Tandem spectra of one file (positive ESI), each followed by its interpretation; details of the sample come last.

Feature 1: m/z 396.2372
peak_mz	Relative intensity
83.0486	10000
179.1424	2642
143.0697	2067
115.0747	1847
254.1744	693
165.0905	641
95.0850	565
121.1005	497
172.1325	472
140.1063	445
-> Ion formula probably C21H34NO6+. Observed at 7.9 min.
Peaks: 83.0486: C5H7O+; 95.0850: C7H11+; 115.0747: C6H11O2+; 121.1005: C9H13+; 140.1063: C8H14NO+; 143.0697: C7H11O3+; 165.0905: C10H13O2+; 172.1325: C9H18NO2+; 179.1424: C12H19O+; 254.1744: C14H24NO3+

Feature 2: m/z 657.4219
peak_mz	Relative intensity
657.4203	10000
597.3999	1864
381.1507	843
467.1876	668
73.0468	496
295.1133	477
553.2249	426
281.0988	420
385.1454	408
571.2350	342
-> Losses from the precursor: C2H4O2 to 597.3999. Formula: undetermined. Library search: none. Observed at 8.2 min.

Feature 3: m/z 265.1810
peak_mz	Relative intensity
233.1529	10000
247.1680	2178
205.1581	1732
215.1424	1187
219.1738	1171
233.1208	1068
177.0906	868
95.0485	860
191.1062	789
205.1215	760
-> Losses from the precursor: CH2O2 to 219.1738. Formula: undetermined. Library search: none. Observed at 8.7 min.

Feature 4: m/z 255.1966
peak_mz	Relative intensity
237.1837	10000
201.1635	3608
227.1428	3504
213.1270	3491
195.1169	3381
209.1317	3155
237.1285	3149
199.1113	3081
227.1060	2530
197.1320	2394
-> C15H27O3+; most likely C15H26O3 as [M+H]+. No structure assigned. Observed at 8.7 min.

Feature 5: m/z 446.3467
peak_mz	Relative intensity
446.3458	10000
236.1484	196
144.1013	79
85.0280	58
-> C24H48NO6+; most likely C24H47NO6 as [M+H]+. No structure assigned. Observed at 8.8 min.
Peaks: 85.0280: C4H5O2+; 144.1013: C7H14NO2+; 236.1484: C10H22NO5+; 446.3458: C24H48NO6+ precursor

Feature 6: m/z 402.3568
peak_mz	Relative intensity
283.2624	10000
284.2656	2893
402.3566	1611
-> Likely 2-hexadecanoyloxyethyl-bis(2-hydroxyethyl)-methylazanium, CCCCCCCCCCCCCCCC(=O)OCC[N+](C)(CCO)CCO or a close isomer (C23H48NO4, [M]+). Observed at 9.2 min.
Peaks: 283.2624: C18H35O2+; 402.3566: C23H48NO4+ precursor
Ranked candidates: 2-hexadecanoyloxyethyl-bis(2-hydroxyethyl)-methylazanium, CCCCCCCCCCCCCCCC(=O)OCC[N+](C)(CCO)CCO as [M]+ (0.70); 2-[2-[2-(methylamino)ethoxy]ethoxy]ethyl hexadecanoate, CCCCCCCCCCCCCCCC(=O)OCCOCCOCCNC as [M+H]+ (0.03); other (0.27)

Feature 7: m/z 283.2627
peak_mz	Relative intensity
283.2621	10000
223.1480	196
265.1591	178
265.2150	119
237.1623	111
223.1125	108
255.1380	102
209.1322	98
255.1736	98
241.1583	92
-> Ion formula probably C18H35O2+. Possibly formed in the source. Observed at 9.3 min.

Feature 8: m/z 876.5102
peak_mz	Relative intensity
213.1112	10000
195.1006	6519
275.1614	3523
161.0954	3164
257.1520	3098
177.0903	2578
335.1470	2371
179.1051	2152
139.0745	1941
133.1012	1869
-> Likely pectenotoxin 2, CC1=CC(C)CC2(C)CCC(O2)C23CCC(C)(CC(O2)C2OC(C)(CC2=O)C(O)C2CCC4(CCCC(O4)C(C)C(=O)OC4CC(C5(O)OCCC(C)C5O)OC4C=C1)O2)O3 or a close isomer (C47H70O14, [M+NH4]+). Likely class: Macrolides and analogues. Observed at 9.5 min.
Peaks: 133.1012: C10H13+; 139.0745: C8H11O2+; 161.0954: C11H13O+; 177.0903: C11H13O2+; 179.1051: C11H15O2+; 195.1006: C11H15O3+; 213.1112: C11H17O4+; 257.1520: C17H21O2+; 335.1470: C18H23O6+
Ranked candidates for C47H70O14 [M+NH4]+: pectenotoxin 2, CC1=CC(C)CC2(C)CCC(O2)C23CCC(C)(CC(O2)C2OC(C)(CC2=O)C(O)C2CCC4(CCCC(O4)C(C)C(=O)OC4CC(C5(O)OCCC(C)C5O)OC4C=C1)O2)O3 (0.46); CC1=CC(C)CC2(C)CCC(O2)C23CCC(C)(CC(O2)C2OC(C)(CC2=O)C2OC4(CCCC(O4)C(C)C(=O)OC4CC(C5(O)OCCC(C)C5O)OC4C=C1)CCC2O)O3 (0.10); other (0.44)

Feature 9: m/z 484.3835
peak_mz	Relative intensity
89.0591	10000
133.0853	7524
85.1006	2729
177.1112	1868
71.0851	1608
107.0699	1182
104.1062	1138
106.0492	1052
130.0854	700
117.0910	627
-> Tentatively CCCCCCCCCCOCCOCCOCCOCCOCCOCCOCCO or a related isomer (C24H50O8, [M+NH4]+). Observed at 9.5 min.
Peaks: 71.0851: C5H11+; 85.1006: C6H13+; 89.0591: C4H9O2+; 107.0699: C4H11O3+; 117.0910: C6H13O2+; 133.0853: C6H13O3+; 177.1112: C8H17O4+
Ranked candidates for C24H50O8 [M+NH4]+: CCCCCCCCCCOCCOCCOCCOCCOCCOCCOCCO (0.64); other (0.36)

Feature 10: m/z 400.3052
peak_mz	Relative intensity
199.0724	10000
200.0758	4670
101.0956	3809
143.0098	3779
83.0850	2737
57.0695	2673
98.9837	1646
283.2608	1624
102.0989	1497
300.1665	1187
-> C22H42NO5+; most likely C22H38O5 as [M+NH4]+. No structure assigned. Observed at 9.7 min.

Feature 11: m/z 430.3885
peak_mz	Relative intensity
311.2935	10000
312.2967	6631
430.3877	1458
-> Tentatively bis(2-hydroxyethyl)-methyl-(2-octadecanoyloxyethyl)azanium, CCCCCCCCCCCCCCCCCC(=O)OCC[N+](C)(CCO)CCO or a related isomer (C25H52NO4, [M]+). Observed at 9.7 min.
Peaks: 311.2935: C20H39O2+; 430.3877: C25H52NO4+ precursor
Ranked candidates: bis(2-hydroxyethyl)-methyl-(2-octadecanoyloxyethyl)azanium, CCCCCCCCCCCCCCCCCC(=O)OCC[N+](C)(CCO)CCO as [M]+ (0.62); 2-(2-prop-2-enoxyethoxy)ethyl octadecanoate, C=CCOCCOCCOC(=O)CCCCCCCCCCCCCCCCC as [M+NH4]+ (0.04); 2-[2-[2-(methylamino)ethoxy]ethoxy]ethyl octadecanoate, CCCCCCCCCCCCCCCCCC(=O)OCCOCCOCCNC as [M+H]+ (0.03); other (0.31)

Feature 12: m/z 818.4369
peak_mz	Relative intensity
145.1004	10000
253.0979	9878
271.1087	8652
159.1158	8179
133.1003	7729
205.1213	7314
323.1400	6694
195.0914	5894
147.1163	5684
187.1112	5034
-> By mass alone: 159.1158 C12H15+, 147.1163 C11H15+, 145.1004 C11H13+, 133.1003 C10H13+. Formula: undetermined. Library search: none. Observed at 9.7 min.

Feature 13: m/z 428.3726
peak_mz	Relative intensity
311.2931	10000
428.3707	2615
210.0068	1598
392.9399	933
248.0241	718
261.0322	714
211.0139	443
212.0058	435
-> Ion formula probably C25H50NO4+. Observed at 9.8 min.
Peaks: 311.2931: C20H39O2+; 428.3707: C25H50NO4+ precursor

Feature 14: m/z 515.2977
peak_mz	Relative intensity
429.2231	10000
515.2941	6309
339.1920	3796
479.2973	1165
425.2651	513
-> C28H44NaO7+; most likely C28H44O7 as [M+Na]+. No structure assigned. Observed at 10.1 min.
Peaks: 339.1920: C20H28NaO3+; 429.2231: C23H34NaO6+; 515.2941: C28H44NaO7+ precursor

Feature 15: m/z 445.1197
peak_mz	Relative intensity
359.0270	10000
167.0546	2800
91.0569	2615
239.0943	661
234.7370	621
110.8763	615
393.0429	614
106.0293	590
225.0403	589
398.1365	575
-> Ion formula probably C20H26KN2O5S+. Much of the strong signal is not assigned to this ion. Observed at 15.9 min.

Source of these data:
Source given for the study: environmental samples
MS platform: LTQ Orbitrap Elite
Sample metadata: extract: PPL solid-phase extraction; material: seawater dissolved organic matter; setting: coastal pier, diel sampling; method: positive mode DDA LC-MS/MS, LTQ Orbitrap Elite
Title: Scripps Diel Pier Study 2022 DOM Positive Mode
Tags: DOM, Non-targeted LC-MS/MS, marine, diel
